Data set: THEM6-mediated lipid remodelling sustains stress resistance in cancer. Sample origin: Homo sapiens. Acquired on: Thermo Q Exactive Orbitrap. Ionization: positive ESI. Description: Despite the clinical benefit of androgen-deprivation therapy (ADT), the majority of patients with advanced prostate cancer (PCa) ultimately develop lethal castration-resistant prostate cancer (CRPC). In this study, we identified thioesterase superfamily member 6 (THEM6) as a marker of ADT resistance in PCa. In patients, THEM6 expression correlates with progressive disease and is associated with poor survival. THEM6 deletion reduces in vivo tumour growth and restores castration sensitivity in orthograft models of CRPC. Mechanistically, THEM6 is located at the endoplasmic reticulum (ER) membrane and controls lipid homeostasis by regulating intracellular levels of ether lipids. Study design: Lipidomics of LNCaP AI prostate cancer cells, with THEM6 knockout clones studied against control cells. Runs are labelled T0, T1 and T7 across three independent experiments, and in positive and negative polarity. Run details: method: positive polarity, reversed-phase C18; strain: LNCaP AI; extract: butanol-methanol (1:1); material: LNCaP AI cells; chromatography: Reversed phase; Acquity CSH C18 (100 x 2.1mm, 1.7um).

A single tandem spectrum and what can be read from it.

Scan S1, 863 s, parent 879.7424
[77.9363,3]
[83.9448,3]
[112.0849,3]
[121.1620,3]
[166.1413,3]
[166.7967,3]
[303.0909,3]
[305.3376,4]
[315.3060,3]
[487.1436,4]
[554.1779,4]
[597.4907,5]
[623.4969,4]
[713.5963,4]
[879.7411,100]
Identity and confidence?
Ion formula C55H100NaO6+; adduct and structure open. This scan alone may not settle the call.
